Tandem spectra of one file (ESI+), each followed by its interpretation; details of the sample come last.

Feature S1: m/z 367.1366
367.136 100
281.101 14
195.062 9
Ion formula C16H24NaO8+; adduct and structure open. Confidence 0.97. Eluted at 8.0 min.
Annotated peaks: 367.136 C16H24NaO8+ precursor; 281.101 C14H17O6+ loss of C2H7NaO2; 195.062 C8H12NaO4+

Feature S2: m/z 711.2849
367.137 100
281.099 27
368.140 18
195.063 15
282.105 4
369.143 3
Best ion formula, uncertain: C32H48NaO16+. Confidence 0.80. Eluted at 8.2 min.
Annotated peaks: 367.137 C16H24NaO8+; 281.099 C12H18NaO6+; 195.063 C8H12NaO4+

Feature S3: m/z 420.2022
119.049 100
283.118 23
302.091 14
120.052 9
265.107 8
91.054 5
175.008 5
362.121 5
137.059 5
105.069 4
Ion C22H30NO7+, likely [M+NH4]+ of C22H26O7; structure open. Confidence 0.88. Eluted at 8.6 min.
Annotated peaks: 265.107 C14H17O5+; 119.049 C8H7O+; 105.069 C8H9+; 91.054 C7H7+

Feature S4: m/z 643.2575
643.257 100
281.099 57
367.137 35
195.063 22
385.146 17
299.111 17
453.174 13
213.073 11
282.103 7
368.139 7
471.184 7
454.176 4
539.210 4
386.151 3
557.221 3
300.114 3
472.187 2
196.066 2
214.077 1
Likely CC(O)CC(=O)OC(C)CC(=O)OC(C)CC(=O)OC(C)CC(=O)OC(C)CC(=O)OC(C)CC(=O)OC(C)CC(=O)O (C28H44O15, [M+Na]+). Likely class: Carboxylic acids and derivatives. Confidence 0.80. Eluted at 9.1 min.
Candidates for C28H44O15 [M+Na]+, with the chance of each: 0.80 CC(O)CC(=O)OC(C)CC(=O)OC(C)CC(=O)OC(C)CC(=O)OC(C)CC(=O)OC(C)CC(=O)OC(C)CC(=O)O; 0.20 something else
Annotated peaks: 643.257 C28H44NaO15+ precursor; 539.210 C24H36NaO12+; 385.146 C16H26NaO9+; 367.137 C16H24NaO8+; 299.111 C12H20NaO7+; 281.099 C12H18NaO6+; 213.073 C8H14NaO5+; 195.063 C8H12NaO4+

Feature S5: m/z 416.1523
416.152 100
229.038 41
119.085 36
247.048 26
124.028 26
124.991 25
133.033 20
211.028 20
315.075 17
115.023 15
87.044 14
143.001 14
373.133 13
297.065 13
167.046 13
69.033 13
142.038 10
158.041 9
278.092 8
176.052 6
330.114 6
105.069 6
Low-mass fragments fit 119.085 C9H11+, 87.044 C4H7O2+, 69.033 C4H5O+. No formula scored well. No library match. Eluted at 10.4 min.

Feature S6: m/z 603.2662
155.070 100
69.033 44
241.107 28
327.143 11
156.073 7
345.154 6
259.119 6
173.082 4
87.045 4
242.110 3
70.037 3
Ion C28H43O14+, likely [M+H]+ of C28H42O14; structure open. Confidence 0.82. Eluted at 10.6 min.
Candidates, with the chance of each: 0.49 CC1CC(=O)OC(C)CC(=O)OC(C)CC(=O)OC(C)CC(=O)OC(C)CC(=O)OC(C)CC(=O)OC(C)CC(=O)O1 as [M+H]+; 0.12 CC(O)CC(=O)OC(C)CC(=O)OC(C)CC(=O)OC(C)CC(=O)OC(C)CC(=O)OC(C)CC(=O)OC(C)CC(=O)O as [M+H-H2O]+; 0.39 something else
Annotated peaks: 345.154 C16H25O8+; 327.143 C16H23O7+; 241.107 C12H17O5+; 155.070 C8H11O3+; 69.033 C4H5O+

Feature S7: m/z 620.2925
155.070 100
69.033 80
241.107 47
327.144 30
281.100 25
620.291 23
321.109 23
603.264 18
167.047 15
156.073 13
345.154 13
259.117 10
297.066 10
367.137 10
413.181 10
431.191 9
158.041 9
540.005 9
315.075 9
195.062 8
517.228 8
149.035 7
Tentatively CC1CC(=O)OC(C)CC(=O)OC(C)CC(=O)OC(C)CC(=O)OC(C)CC(=O)OC(C)CC(=O)OC(C)CC(=O)O1 (C28H42O14, [M+NH4]+). Confidence 0.61. Eluted at 10.7 min.
Candidates for C28H42O14 [M+NH4]+, with the chance of each: 0.61 CC1CC(=O)OC(C)CC(=O)OC(C)CC(=O)OC(C)CC(=O)OC(C)CC(=O)OC(C)CC(=O)OC(C)CC(=O)O1; 0.39 something else
Annotated peaks: 620.291 C28H46NO14+ precursor; 603.264 C28H43O14+ loss of NH3; 517.228 C24H37O12+; 431.191 C20H31O10+; 413.181 C20H29O9+; 345.154 C16H25O8+; 327.144 C16H23O7+; 259.117 C12H19O6+; 241.107 C12H17O5+; 155.070 C8H11O3+; 69.033 C4H5O+

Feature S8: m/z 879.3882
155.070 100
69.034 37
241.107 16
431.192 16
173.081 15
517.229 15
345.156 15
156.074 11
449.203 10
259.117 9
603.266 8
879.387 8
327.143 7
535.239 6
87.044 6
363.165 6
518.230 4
Likely CC(O)CC(=O)OC(C)CC(=O)OC(C)CC(=O)OC(C)CC(=O)OC(C)CC(=O)OC(C)CC(=O)OC(C)CC(=O)OC(C)CC(=O)OC(C)CC(=O)OC(C)CC(=O)O (C40H62O21, [M+H]+). Likely class: Carboxylic acids and derivatives. Confidence 0.75. Eluted at 11.0 min.
Candidates for C40H62O21 [M+H]+, with the chance of each: 0.75 CC(O)CC(=O)OC(C)CC(=O)OC(C)CC(=O)OC(C)CC(=O)OC(C)CC(=O)OC(C)CC(=O)OC(C)CC(=O)OC(C)CC(=O)OC(C)CC(=O)OC(C)CC(=O)O; 0.25 something else
Annotated peaks: 879.387 C40H63O21+ precursor; 603.266 C28H43O14+; 535.239 C24H39O13+; 449.203 C20H33O11+; 431.192 C20H31O10+; 363.165 C16H27O9+; 327.143 C16H23O7+; 259.117 C12H19O6+; 241.107 C12H17O5+; 173.081 C8H13O4+; 155.070 C8H11O3+; 87.044 C4H7O2+; 69.034 C4H5O+

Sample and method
Acquired on: impact
Sample: run type: blank
Study: Burkholderia trimethoprim LB
Tags: Burkholderia, Trimethoprim
MassIVE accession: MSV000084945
